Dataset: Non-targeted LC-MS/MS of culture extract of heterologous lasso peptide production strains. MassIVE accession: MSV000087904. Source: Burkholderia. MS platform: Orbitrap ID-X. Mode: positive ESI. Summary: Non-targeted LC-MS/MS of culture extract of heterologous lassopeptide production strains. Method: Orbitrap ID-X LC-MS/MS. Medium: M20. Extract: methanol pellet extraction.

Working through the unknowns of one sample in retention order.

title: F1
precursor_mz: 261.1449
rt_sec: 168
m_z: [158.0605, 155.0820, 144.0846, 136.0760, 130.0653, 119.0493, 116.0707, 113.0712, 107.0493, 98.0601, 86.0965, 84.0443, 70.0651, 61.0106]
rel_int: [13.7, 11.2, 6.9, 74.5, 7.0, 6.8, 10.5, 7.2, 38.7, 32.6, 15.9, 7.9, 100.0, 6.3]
Tentatively gamma-Glutamylleucine, CC(C)CC(NC(=O)CCC(N)C(=O)O)C(=O)O or a related isomer (C11H20N2O5, [M+H]+). Class: Carboxylic acids and derivatives.
Candidates for C11H20N2O5 [M+H]+, with the chance of each: gamma-Glutamylleucine, CC(C)CC(NC(=O)CCC(N)C(=O)O)C(=O)O (21%); gamma-Glu-Ile, CCC(C)C(NC(=O)CCC(N)C(=O)O)C(=O)O (5%); not listed (74%)
Peak assignments: 158.0605 = C10H8NO+; 155.0820 = C7H11N2O2+; 136.0760 = C8H10NO+; 130.0653 = C9H8N+; 119.0493 = C8H7O+; 116.0707 = C5H10NO2+; 113.0712 = C5H9N2O+; 107.0493 = C7H7O+; 98.0601 = C5H8NO+; 86.0965 = C5H12N+; 84.0443 = C4H6NO+; 70.0651 = C4H8N+

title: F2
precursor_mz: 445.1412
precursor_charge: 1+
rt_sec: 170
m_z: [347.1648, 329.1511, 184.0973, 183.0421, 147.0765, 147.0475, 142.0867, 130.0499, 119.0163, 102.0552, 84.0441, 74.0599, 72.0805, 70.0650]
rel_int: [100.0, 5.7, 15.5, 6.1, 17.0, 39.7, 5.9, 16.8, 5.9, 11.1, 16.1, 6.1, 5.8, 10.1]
Precursor loses H3PO4 to 347.1648. By mass alone: 147.0765 C5H11N2O3+, 142.0867 C7H12NO2+, 130.0499 C5H8NO3+, 102.0552 C4H8NO2+, 84.0441 C4H6NO+, 74.0599 C3H8NO+, 72.0805 C4H10N+, 70.0650 C4H8N+. Often a marker: 84.0441 (glutamate or glutamine fragment); isomers are possible. Formula: undetermined. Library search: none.

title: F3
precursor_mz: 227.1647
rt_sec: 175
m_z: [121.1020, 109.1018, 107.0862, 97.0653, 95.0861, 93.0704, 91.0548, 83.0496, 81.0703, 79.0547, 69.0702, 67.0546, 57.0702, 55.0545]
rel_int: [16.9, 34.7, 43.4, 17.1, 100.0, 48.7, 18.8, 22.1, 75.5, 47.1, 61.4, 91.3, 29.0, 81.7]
By mass alone: 109.1018 C8H13+, 107.0862 C8H11+, 97.0653 C6H9O+, 95.0861 C7H11+, 93.0704 C7H9+, 83.0496 C5H7O+, 81.0703 C6H9+, 79.0547 C6H7+, 69.0702 C5H9+, 67.0546 C5H7+, 57.0702 C4H9+, 55.0545 C4H7+. Formula: undetermined. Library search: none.

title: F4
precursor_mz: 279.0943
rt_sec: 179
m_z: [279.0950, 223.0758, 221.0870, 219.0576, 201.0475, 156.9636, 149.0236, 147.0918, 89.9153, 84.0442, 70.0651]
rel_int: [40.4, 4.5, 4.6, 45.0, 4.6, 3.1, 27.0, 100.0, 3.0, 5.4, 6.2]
Best ion formula, uncertain: C18H16OP+.

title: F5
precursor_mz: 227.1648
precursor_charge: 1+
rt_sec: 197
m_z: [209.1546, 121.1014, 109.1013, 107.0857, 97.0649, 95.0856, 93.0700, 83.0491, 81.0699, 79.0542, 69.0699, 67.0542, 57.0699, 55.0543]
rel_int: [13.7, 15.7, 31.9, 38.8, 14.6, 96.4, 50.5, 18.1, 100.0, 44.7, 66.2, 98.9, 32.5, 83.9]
Ion C13H23O3+, likely [M+H]+ of C13H22O3; structure open.
Peak assignments: 121.1014 = C9H13+; 109.1013 = C8H13+; 107.0857 = C8H11+; 97.0649 = C6H9O+; 95.0856 = C7H11+; 93.0700 = C7H9+; 83.0491 = C5H7O+; 81.0699 = C6H9+; 79.0542 = C6H7+; 69.0699 = C5H9+; 67.0542 = C5H7+; 57.0699 = C4H9+; 55.0543 = C4H7+

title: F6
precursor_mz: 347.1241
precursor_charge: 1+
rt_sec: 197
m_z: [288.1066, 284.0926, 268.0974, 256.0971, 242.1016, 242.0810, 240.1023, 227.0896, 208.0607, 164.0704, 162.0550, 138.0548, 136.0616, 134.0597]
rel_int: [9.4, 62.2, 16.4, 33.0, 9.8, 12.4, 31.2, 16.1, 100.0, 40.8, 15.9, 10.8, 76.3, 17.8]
Best ion formula, uncertain: C17H19N2O6+.
Peak assignments: 284.0926 = C16H14NO4+; 268.0974 = C16H14NO3+; 256.0971 = C15H14NO3+; 242.1016 = C11H16NO5+; 242.0810 = C14H12NO3+; 240.1023 = C15H14NO2+; 208.0607 = C10H10NO4+; 164.0704 = C9H10NO2+; 162.0550 = C9H8NO2+; 138.0548 = C7H8NO2+; 134.0597 = C8H8NO+

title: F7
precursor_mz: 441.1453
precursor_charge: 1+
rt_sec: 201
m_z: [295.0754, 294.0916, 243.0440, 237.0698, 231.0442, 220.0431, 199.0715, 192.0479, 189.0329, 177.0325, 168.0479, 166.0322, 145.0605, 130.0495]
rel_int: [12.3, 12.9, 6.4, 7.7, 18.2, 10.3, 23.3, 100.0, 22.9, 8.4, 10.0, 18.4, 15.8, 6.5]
By mass alone: 145.0605 C5H9N2O3+, 130.0495 C5H8NO3+. Candidate ion formulas, none certain: C18H25N4O7S+ 0.18. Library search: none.

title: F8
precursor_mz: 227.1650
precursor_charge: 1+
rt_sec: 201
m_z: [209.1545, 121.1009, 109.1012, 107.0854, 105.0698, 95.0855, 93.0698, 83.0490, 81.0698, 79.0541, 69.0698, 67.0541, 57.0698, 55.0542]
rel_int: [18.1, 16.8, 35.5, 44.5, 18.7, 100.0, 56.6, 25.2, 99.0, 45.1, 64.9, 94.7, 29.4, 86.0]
Ion C13H23O3+, likely [M+H]+ of C13H22O3; structure open.
Peak assignments: 209.1545 = C13H21O2+; 121.1009 = C9H13+; 109.1012 = C8H13+; 107.0854 = C8H11+; 105.0698 = C8H9+; 95.0855 = C7H11+; 93.0698 = C7H9+; 83.0490 = C5H7O+; 81.0698 = C6H9+; 79.0541 = C6H7+; 69.0698 = C5H9+; 67.0541 = C5H7+; 57.0698 = C4H9+; 55.0542 = C4H7+

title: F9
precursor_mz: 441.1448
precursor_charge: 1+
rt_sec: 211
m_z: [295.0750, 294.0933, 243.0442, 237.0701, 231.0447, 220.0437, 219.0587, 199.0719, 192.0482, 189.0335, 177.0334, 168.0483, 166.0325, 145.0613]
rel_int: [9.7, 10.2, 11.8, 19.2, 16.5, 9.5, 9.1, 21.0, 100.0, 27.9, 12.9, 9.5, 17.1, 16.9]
Candidate ion formulas, none certain: C18H25N4O7S+ 0.27. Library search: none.

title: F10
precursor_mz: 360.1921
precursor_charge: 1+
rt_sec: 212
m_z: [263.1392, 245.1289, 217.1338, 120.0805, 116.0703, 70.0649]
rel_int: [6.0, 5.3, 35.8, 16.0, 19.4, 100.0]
Likely Pro-Phe-Pro, O=C(NC(Cc1ccccc1)C(=O)N1CCCC1C(=O)O)C1CCCN1 or a close isomer (C19H25N3O4, [M+H]+). Class: Polypeptides.
Candidates for C19H25N3O4 [M+H]+, with the chance of each: Pro-Phe-Pro, O=C(NC(Cc1ccccc1)C(=O)N1CCCC1C(=O)O)C1CCCN1 (75%); Phe-Pro-Pro, NC(Cc1ccccc1)C(=O)N1CCCC1C(=O)N1CCCC1C(=O)O (5%); not listed (20%)
Peak assignments: 263.1392 = C14H19N2O3+; 245.1289 = C14H17N2O2+; 217.1338 = C13H17N2O+; 120.0805 = C8H10N+; 116.0703 = C5H10NO2+; 70.0649 = C4H8N+

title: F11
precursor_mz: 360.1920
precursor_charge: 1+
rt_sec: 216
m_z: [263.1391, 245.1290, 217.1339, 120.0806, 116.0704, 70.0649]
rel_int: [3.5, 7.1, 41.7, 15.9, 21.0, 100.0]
Likely Pro-Phe-Pro, O=C(NC(Cc1ccccc1)C(=O)N1CCCC1C(=O)O)C1CCCN1 or a close isomer (C19H25N3O4, [M+H]+). Class: Polypeptides.
Candidates for C19H25N3O4 [M+H]+, with the chance of each: Pro-Phe-Pro, O=C(NC(Cc1ccccc1)C(=O)N1CCCC1C(=O)O)C1CCCN1 (75%); Phe-Pro-Pro, NC(Cc1ccccc1)C(=O)N1CCCC1C(=O)N1CCCC1C(=O)O (5%); not listed (20%)
Peak assignments: 245.1290 = C14H17N2O2+; 217.1339 = C13H17N2O+; 120.0806 = C8H10N+; 116.0704 = C5H10NO2+; 70.0649 = C4H8N+

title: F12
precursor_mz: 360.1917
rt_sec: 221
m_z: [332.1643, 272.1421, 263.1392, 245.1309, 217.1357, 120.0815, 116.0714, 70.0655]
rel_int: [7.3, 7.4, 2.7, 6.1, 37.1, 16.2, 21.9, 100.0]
Tentatively Pro-Pro-Phe, O=C(O)C(Cc1ccccc1)NC(=O)C1CCCN1C(=O)C1CCCN1 or a related isomer (C19H25N3O4, [M+H]+). Class: Polypeptides. This scan alone may not settle the call.
Candidates for C19H25N3O4 [M+H]+, with the chance of each: Pro-Pro-Phe, O=C(O)C(Cc1ccccc1)NC(=O)C1CCCN1C(=O)C1CCCN1 (66%); not listed (34%)
Peak assignments: 120.0815 = C8H10N+; 116.0714 = C5H10NO2+; 70.0655 = C4H8N+

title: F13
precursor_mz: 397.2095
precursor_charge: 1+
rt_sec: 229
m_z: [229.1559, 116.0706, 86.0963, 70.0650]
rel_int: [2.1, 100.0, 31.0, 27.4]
Ion C18H29N4O6+, likely [M+H]+ of C18H28N4O6; structure open. Class: Polypeptides.
Candidates for C18H28N4O6 [M+H]+, with the chance of each: CC(C)CC(NC(=O)CNC(=O)C1CCC(=O)N1)C(=O)N1CCCC1C(=O)O (in silico) (14%); CCC(C)C(NC(=O)CNC(=O)C1CCC(=O)N1)C(=O)N1CCCC1C(=O)O (in silico) (6%); not listed (80%)
Peak assignments: 116.0706 = C5H10NO2+; 86.0963 = C5H12N+; 70.0650 = C4H8N+

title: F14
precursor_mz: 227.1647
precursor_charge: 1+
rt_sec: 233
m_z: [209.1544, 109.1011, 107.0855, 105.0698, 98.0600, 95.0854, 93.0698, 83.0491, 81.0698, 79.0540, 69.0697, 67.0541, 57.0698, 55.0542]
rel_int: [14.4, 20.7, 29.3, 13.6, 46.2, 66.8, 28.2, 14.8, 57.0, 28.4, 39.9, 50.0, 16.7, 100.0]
Ion C13H23O3+, likely [M+H]+ of C13H22O3; structure open.
Peak assignments: 209.1544 = C13H21O2+; 109.1011 = C8H13+; 107.0855 = C8H11+; 105.0698 = C8H9+; 95.0854 = C7H11+; 93.0698 = C7H9+; 83.0491 = C5H7O+; 81.0698 = C6H9+; 79.0540 = C6H7+; 69.0697 = C5H9+; 67.0541 = C5H7+; 57.0698 = C4H9+; 55.0542 = C4H7+

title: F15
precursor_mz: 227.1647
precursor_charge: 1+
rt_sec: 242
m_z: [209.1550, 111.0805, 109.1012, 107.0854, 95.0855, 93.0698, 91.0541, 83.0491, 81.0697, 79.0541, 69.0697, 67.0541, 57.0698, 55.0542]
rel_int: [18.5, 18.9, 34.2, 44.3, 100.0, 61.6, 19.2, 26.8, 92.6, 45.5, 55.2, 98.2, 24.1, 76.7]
Ion C13H23O3+, likely [M+H]+ of C13H22O3; structure open.
Peak assignments: 111.0805 = C7H11O+; 109.1012 = C8H13+; 107.0854 = C8H11+; 95.0855 = C7H11+; 93.0698 = C7H9+; 91.0541 = C7H7+; 83.0491 = C5H7O+; 81.0697 = C6H9+; 79.0541 = C6H7+; 69.0697 = C5H9+; 67.0541 = C5H7+; 57.0698 = C4H9+; 55.0542 = C4H7+
